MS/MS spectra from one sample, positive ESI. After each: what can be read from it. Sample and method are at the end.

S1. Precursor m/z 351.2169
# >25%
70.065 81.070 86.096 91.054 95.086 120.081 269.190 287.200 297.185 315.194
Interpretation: Losses from the precursor: 2 H2O to 315.194, 3 H2O to 297.185, CH2O2 + H2O to 287.200. Low-mass fragments fit 120.081 C8H10N+, 95.086 C7H11+, 91.054 C7H7+, 86.096 C5H12N+, 81.070 C6H9+, 70.065 C4H8N+. Commonly read as 120.081 (phenylalanine immonium), 91.054 (benzyl or tropylium), 86.096 (leucine or isoleucine immonium), though other structures fit. Elutes at 176 s.

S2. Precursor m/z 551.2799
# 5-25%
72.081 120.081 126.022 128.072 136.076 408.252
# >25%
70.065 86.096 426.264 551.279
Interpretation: Tentative formulas, best first: C24H43N2O12+ (92% of fragment height). Low-mass fragments fit 120.081 C8H10N+, 86.096 C5H12N+, 72.081 C4H10N+, 70.065 C4H8N+. Commonly read as 120.081 (phenylalanine immonium), 86.096 (leucine or isoleucine immonium), 70.065 (proline immonium), though other structures fit. Elutes at 166 s.

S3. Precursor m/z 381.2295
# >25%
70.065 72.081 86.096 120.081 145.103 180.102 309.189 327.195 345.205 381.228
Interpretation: Low-mass fragments fit 120.081 C8H10N+, 86.096 C5H12N+, 72.081 C4H10N+, 70.065 C4H8N+. Commonly read as 120.081 (phenylalanine immonium), 86.096 (leucine or isoleucine immonium), 70.065 (proline immonium), though other structures fit. Elutes at 167 s.

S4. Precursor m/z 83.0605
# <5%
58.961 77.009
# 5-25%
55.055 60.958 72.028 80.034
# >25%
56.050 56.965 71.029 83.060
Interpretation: Ion formula C4H7N2+; adduct and structure open. A better scan would help confirm this. Much of the strong signal is not assigned to this ion. Elutes at 160 s.

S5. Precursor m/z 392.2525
# 5-25%
70.065 [C4H8N+] 71.086 [C5H11+] 72.081 [C4H10N+] 150.026 180.102 [C10H14NO2+] 199.181 [C11H23N2O+] 233.165 [C14H21N2O+]
# >25%
86.096 [C5H12N+] 120.081 [C8H10N+] 149.023 [C8H5O3+]
Interpretation: [M+H]+ of C21H33N3O4; a weak lead is Leu-Phe-Ile, CCC(C)C(NC(=O)C(Cc1ccccc1)NC(=O)C(N)CC(C)C)C(=O)O or something close to it. (p = 0.52). Elutes at 170 s.
Possible structures for C21H33N3O4 [M+H]+ (probability): Ile-Phe-Ile, CCC(C)C(N)C(=O)NC(Cc1ccccc1)C(=O)NC(C(=O)O)C(C)CC 9% | Leu-Phe-Ile, CCC(C)C(NC(=O)C(Cc1ccccc1)NC(=O)C(N)CC(C)C)C(=O)O 7% | Leu-Phe-Leu, CC(C)CC(N)C(=O)NC(Cc1ccccc1)C(=O)NC(CC(C)C)C(=O)O 5% | Ile-Phe-Leu, CCC(C)C(N)C(=O)NC(Cc1ccccc1)C(=O)NC(CC(C)C)C(=O)O 3% | not listed 76%

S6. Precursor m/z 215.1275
# 5-25%
67.054 [C5H7+] 91.054 [C7H7+] 107.086 [C8H11+] 134.105 161.096 [C11H13O+ (loss of 3 H2O)] 179.107 [C11H15O2+ (loss of 2 H2O)]
# >25%
109.101 [C8H13+] 133.101 [C10H13+ (loss of CH6O4)] 151.112 [C10H15O+ (loss of CH2O2 + H2O)] 215.131
Interpretation: Tentatively the lipid FA 11:2;O2 (C11H18O4, [M+H]+). (p = 0.65). Elutes at 165 s.

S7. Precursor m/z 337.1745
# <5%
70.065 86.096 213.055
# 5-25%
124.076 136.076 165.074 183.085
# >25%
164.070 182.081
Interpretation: Ion formula probably C20H26NaO3+. Another ion of the same compound would help confirm this. Much of the strong signal is not assigned to this ion. Elutes at 162 s.

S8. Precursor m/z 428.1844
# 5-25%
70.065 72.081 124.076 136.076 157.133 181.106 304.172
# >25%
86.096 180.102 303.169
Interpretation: Tentative formulas, best first: C19H30N3O6S+ (96% of fragment height). Low-mass fragments fit 86.096 C5H12N+, 72.081 C4H10N+, 70.065 C4H8N+. Commonly read as 86.096 (leucine or isoleucine immonium), 70.065 (proline immonium), though other structures fit. Elutes at 170 s.

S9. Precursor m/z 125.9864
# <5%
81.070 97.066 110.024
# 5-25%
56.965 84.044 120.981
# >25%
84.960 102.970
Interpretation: Probably not a sample metabolite as such: calcium adduct ion, CaC3H4NO2+. (p = 0.65). Elutes at 174 s.

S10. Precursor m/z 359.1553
# 5-25%
70.065 [C4H8N+] 72.081 [C4H10N+] 137.060 [C8H9O2+] 195.029 [C9H7O5+]
# >25%
86.096 [C5H12N+] 148.052 193.013 [C9H5O5+] 199.181 204.063 [C9H11NNaO3+] 359.157 [C17H24N2NaO5+ (precursor)]
Interpretation: Ion formula probably C17H24N2NaO5+. A better scan would help confirm this. (p = 0.78). Elutes at 163 s.

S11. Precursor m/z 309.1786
# >25%
71.086 [C5H11+] 83.086 [C6H11+] 86.096 [C5H12N+] 99.080 [C6H11O+] 126.022 126.091 [C7H12NO+] 139.050 [C6H7N2O2+] 164.070 [C9H10NO2+] 165.074 291.173
Interpretation: Ion formula probably C16H25N2O4+. This spectrum alone may not be enough to confirm it. (p = 0.62). Elutes at 161 s.

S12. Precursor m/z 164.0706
# <5%
69.034 123.082 141.979
# 5-25%
120.081 [C8H10N+ (loss of CO2)] 131.049 137.080 139.984 142.967 164.070 [C9H10NO2+ (precursor)]
# >25%
136.076 [C8H10NO+ (loss of CO)]
Interpretation: [M+H-H2O]+ of C9H11NO3; a weak lead is Tyrosine, NC(Cc1ccc(O)cc1)C(=O)O or something close to it. (p = 0.58). Elutes at 161 s.
Possible structures for C9H11NO3 [M+H-H2O]+ (probability): Tyrosine, NC(Cc1ccc(O)cc1)C(=O)O 7% | 3-Hydroxyphenylalanine, NC(Cc1cccc(O)c1)C(=O)O 3% | not listed 90%

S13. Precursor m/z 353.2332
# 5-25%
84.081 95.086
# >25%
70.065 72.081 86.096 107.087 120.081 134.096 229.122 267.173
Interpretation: Tentative formulas, best first: C21H29N4O+ (84% of fragment height). Low-mass fragments fit 134.096 C9H12N+, 120.081 C8H10N+, 107.087 C8H11+, 95.086 C7H11+, 86.096 C5H12N+, 84.081 C5H10N+, 72.081 C4H10N+, 70.065 C4H8N+. Commonly read as 120.081 (phenylalanine immonium), 86.096 (leucine or isoleucine immonium), 84.081 (lysine or pipecolate immonium), though other structures fit. Elutes at 169 s.

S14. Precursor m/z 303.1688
# <5%
86.096 120.081 125.079 138.092 303.168 [C17H23N2O3+ (precursor)]
# 5-25%
124.076 [C7H10NO+] 181.105
# >25%
180.102 [C10H14NO2+]
Interpretation: Ion formula probably C17H23N2O3+. (p = 0.53). Elutes at 159 s.

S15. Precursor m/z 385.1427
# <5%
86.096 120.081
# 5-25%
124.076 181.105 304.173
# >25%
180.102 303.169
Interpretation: Tentative formulas, best first: C17H25N2O6S+ (90% of fragment height). Elutes at 164 s.

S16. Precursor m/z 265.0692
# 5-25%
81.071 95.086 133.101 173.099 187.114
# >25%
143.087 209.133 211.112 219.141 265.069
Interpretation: Ion formula probably C12H10N4NaO2+. Another ion of the same compound would help confirm this. Much of the strong signal is not assigned to this ion. Elutes at 168 s.

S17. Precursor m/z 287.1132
# 5-25%
157.076 [C10H9N2+] 176.090 184.087 [C11H10N3+] 186.103 [C11H12N3+] 231.095 255.087 [C13H11N4O2+ (loss of CH4O)] 257.103 [C13H13N4O2+ (loss of CH2O)] 273.097 [C13H13N4O3+ (loss of CH2)]
# >25%
175.087 [C10H11N2O+] 230.092 [C12H12N3O2+ (loss of C2H3NO)]
Interpretation: Ion formula probably C14H15N4O3+. (p = 0.88). Elutes at 167 s.

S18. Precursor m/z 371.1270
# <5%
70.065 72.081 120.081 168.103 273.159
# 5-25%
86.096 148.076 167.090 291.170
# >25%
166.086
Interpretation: Tentative formulas, best first: C16H23N2O6S+ (95% of fragment height). Low-mass fragments fit 86.096 C5H12N+. Elutes at 160 s.

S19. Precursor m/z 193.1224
# 5-25%
58.066 119.086 [C9H11+ (loss of C3H6O2)]
# >25%
105.070 [C8H9+ (loss of C4H8O2)] 133.065 [C9H9O+ (loss of C3H8O)] 135.044 [C8H7O2+ (loss of C4H10)] 147.117 [C11H15+ (loss of CH2O2)] 157.101 [C12H13+ (loss of 2 H2O)] 161.060 175.112 [C12H15O+ (loss of H2O)] 193.122 [C12H17O2+ (precursor)]
Interpretation: Ion formula C12H17O2+; adduct and structure open. Possibly formed in the source. (p = 0.99). Elutes at 175 s.

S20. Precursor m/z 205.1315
# 5-25%
56.966 81.071 [C6H9+] 105.071 [C8H9+] 116.054 147.082 175.076 179.126 188.073
# >25%
178.120 [C9H17NNaO+ (loss of HCN)] 205.132 [C10H18N2NaO+ (precursor)]
Interpretation: Ion formula probably C10H18N2NaO+. A better scan would help confirm this. (p = 0.83). Elutes at 177 s.

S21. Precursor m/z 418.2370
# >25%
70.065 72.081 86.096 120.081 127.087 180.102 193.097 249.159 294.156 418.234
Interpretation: Low-mass fragments fit 120.081 C8H10N+, 86.096 C5H12N+, 72.081 C4H10N+, 70.065 C4H8N+. Commonly read as 120.081 (phenylalanine immonium), 86.096 (leucine or isoleucine immonium), 70.065 (proline immonium), though other structures fit. Elutes at 171 s.

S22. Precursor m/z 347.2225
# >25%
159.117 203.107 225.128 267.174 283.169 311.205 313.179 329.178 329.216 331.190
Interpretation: Low-mass fragments fit 159.117 C12H15+. Elutes at 175 s.

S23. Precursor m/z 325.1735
# <5%
83.086 126.092 [C7H12NO+]
# 5-25%
72.081 [C4H10N+] 86.096 [C5H12N+] 120.081 [C8H10N+] 136.076 [C8H10NO+] 165.074 183.085
# >25%
164.070 [C9H10NO2+] 182.081 [C9H12NO3+]
Interpretation: Ion formula probably C16H25N2O5+. This spectrum alone may not be enough to confirm it. (p = 0.53). Elutes at 160 s.

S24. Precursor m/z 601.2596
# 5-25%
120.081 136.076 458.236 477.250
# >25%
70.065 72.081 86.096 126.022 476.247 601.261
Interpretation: Low-mass fragments fit 120.081 C8H10N+, 86.096 C5H12N+, 72.081 C4H10N+, 70.065 C4H8N+. Commonly read as 120.081 (phenylalanine immonium), 86.096 (leucine or isoleucine immonium), 70.065 (proline immonium), though other structures fit. Elutes at 163 s.

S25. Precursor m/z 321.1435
# 5-25%
70.065 [C4H8N+] 86.096 [C5H12N+] 243.112 [C14H15N2O2+ (loss of C2H6O3)] 257.128 [C15H17N2O2+ (loss of CH2O2 + H2O)] 259.119 286.127 303.133 [C16H19N2O4+ (loss of H2O)] 304.121
# >25%
258.116 285.123 [C16H17N2O3+ (loss of 2 H2O)]
Interpretation: C16H21N2O5+; most likely C16H20N2O5 as [M+H]+. No structure assigned. (p = 0.89). Elutes at 165 s.

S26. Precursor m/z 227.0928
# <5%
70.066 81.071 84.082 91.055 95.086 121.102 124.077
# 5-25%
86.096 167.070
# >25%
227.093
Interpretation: Low-mass fragments fit 121.102 C9H13+, 95.086 C7H11+, 91.055 C7H7+, 86.096 C5H12N+, 84.082 C5H10N+, 81.071 C6H9+, 70.066 C4H8N+. Commonly read as 91.055 (benzyl or tropylium), 86.096 (leucine or isoleucine immonium), 84.082 (lysine or pipecolate immonium), though other structures fit. Elutes at 159 s.

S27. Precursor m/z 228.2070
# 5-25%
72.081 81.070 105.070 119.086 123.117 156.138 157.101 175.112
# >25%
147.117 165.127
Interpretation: Ion formula probably C12H26N3O+. This spectrum alone may not be enough to confirm it. Elutes at 177 s.

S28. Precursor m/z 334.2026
# 5-25%
120.081 [C8H10N+] 143.118 180.102 [C10H14NO2+] 270.190 299.188
# >25%
86.096 [C5H12N+] 126.091 [C7H12NO+] 298.179 [C19H24NO2+ (loss of 2 H2O)] 316.191 [C19H26NO3+ (loss of H2O)] 334.201 [C19H28NO4+ (precursor)]
Interpretation: Ion formula probably C19H28NO4+. (p = 0.80). Elutes at 160 s.

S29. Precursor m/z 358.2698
# <5%
70.065 [C4H8N+] 148.052 193.013
# 5-25%
87.100 137.060 [C8H9O2+] 200.184 227.175 [C12H23N2O2+] 245.186 [C12H25N2O3+]
# >25%
86.096 [C5H12N+] 199.181 [C11H23N2O+]
Interpretation: C18H36N3O4+; most likely C18H35N3O4 as [M+H]+. No structure assigned. (p = 0.95). Elutes at 158 s.
Possible structures for C18H35N3O4 [M+H]+ (probability): Leu-leu-leu, CC(C)CC(N)C(=O)NC(CC(C)C)C(=O)NC(CC(C)C)C(=O)O 15% | Ile-Ile-Ile, CCC(C)C(N)C(=O)NC(C(=O)NC(C(=O)O)C(C)CC)C(C)CC 4% | not listed 81%

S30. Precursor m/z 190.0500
# <5%
73.065 144.044 167.977
# 5-25%
163.058
# >25%
162.055 [C9H8NO2+ (loss of CO)] 190.050 [C10H8NO3+ (precursor)]
Interpretation: [M+H]+ of C10H7NO3, probably Kynurenic acid, O=C(O)c1cc(=O)c2ccccc2[nH]1. Class: Quinolines and derivatives. (p = 0.79). Elutes at 164 s.
Possible structures for C10H7NO3 [M+H]+ (probability): Kynurenic acid, O=C(O)c1cc(=O)c2ccccc2[nH]1 79% | 8-hydroxy-2-quinolinecarboxylic acid, O=C(O)c1ccc2cccc(O)c2n1 5% | not listed 16%

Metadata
Source: Mus musculus
MS platform: Q Exactive
Material: feces
Treatment: intermittent hypoxia and hypercapnia
Medium: high-fat diet
Time: age 12 weeks
Method: RPLC positive mode Q Exactive
Genotype: Ldlr knockout
Health: obstructive sleep apnea model
Project: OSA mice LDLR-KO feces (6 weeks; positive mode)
